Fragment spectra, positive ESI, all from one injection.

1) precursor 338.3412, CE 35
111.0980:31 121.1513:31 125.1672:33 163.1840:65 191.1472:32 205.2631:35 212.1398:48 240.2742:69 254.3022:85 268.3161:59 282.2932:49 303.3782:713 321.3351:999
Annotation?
Ion formula probably C22H44NO+. A better scan would help confirm this. Much of the strong signal is not assigned to this ion. Retention time: 41.9 min.

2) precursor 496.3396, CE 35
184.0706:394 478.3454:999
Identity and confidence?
Ion formula probably C24H51NO7P+. A better scan would help confirm this. Much of the strong signal is not assigned to this ion. Retention time: 41.9 min.

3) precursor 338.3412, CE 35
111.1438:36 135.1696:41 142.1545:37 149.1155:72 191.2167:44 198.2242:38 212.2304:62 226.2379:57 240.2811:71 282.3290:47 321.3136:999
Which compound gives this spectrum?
Ion formula probably C22H44NO+. (p = 0.73). Retention time: 41.9 min.
Fragment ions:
- 321.3136 = C22H41O+ loss of NH3

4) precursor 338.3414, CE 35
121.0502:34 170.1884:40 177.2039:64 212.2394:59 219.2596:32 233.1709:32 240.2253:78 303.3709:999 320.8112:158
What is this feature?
Ion formula probably C22H44NO+. A better scan would help confirm this. Much of the strong signal is not assigned to this ion. Retention time: 41.9 min.

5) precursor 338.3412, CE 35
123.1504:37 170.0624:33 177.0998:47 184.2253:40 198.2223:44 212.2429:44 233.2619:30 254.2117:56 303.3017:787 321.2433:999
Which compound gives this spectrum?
Ion formula probably C22H44NO+. A better scan would help confirm this. Much of the strong signal is not assigned to this ion. Retention time: 42.0 min.

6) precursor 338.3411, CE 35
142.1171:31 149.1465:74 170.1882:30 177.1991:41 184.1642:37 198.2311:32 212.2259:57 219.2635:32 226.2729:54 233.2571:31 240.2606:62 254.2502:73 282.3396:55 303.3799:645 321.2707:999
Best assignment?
Ion formula probably C22H44NO+. A better scan would help confirm this. Much of the strong signal is not assigned to this ion. Retention time: 42.0 min.

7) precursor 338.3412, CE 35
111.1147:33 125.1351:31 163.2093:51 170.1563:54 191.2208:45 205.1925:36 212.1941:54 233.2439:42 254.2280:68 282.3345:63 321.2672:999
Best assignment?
Ion formula probably C22H44NO+. A better scan would help confirm this. Much of the strong signal is not assigned to this ion. Retention time: 42.0 min.

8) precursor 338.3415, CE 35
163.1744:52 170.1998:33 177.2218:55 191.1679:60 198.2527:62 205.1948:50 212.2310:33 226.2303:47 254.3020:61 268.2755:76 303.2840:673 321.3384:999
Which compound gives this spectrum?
Ion formula probably C22H44NO+. A better scan would help confirm this. (p = 0.72). Retention time: 42.1 min.

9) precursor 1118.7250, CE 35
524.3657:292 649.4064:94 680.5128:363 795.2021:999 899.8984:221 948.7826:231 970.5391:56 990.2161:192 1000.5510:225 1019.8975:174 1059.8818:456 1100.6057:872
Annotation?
Ion formula probably C60H96N9O11+. This ion alone may not settle the call. Much of the strong signal is not assigned to this ion. Retention time: 42.1 min.

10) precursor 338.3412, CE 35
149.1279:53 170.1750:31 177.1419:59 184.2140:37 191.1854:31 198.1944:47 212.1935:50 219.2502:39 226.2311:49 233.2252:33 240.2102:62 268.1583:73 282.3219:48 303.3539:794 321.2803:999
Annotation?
Ion formula probably C22H44NO+. A better scan would help confirm this. Much of the strong signal is not assigned to this ion. Retention time: 42.1 min.

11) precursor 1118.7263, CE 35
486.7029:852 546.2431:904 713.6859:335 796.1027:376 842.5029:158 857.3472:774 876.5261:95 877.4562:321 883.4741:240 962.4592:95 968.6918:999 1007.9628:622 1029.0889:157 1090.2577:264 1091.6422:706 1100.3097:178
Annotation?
Ion formula probably C60H96N9O11+. This ion alone may not settle the call. Much of the strong signal is not assigned to this ion. Retention time: 42.1 min.

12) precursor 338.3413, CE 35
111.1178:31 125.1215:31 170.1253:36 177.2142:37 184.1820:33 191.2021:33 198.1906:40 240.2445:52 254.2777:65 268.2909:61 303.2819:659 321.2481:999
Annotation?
Ion formula probably C22H44NO+. A better scan would help confirm this. Much of the strong signal is not assigned to this ion. Retention time: 42.2 min.

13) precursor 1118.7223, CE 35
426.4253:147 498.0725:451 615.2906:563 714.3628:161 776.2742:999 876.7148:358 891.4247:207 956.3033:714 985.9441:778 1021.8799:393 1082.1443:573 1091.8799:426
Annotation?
Ion formula probably C60H96N9O11+. This ion alone may not settle the call. Much of the strong signal is not assigned to this ion. Retention time: 42.2 min.

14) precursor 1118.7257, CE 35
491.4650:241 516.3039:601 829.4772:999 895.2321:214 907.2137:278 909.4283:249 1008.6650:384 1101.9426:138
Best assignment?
Ion formula probably C60H96N9O11+. This ion alone may not settle the call. (p = 0.70). Retention time: 42.2 min.

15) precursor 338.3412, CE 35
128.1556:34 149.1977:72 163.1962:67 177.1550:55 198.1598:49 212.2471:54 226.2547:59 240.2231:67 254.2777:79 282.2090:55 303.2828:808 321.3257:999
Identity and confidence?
Ion formula probably C22H44NO+. A better scan would help confirm this. Much of the strong signal is not assigned to this ion. Retention time: 42.2 min.

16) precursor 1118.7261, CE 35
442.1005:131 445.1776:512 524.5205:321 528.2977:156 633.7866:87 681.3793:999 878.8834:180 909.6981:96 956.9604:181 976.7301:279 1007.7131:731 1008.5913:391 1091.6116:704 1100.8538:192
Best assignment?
Ion formula probably C60H96N9O11+. This ion alone may not settle the call. Retention time: 42.2 min.

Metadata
Study organism: Brassica oleracea var. capitata
Acquired on: LTQ-FT (Thermo Fisher Scientific)
Run details: cultivar: Teruyoshi; organism: Brassica oleracea var. capitata; tissue: leaf
Study: Comparison of leaf metabolites among cabbage varieties
Accession: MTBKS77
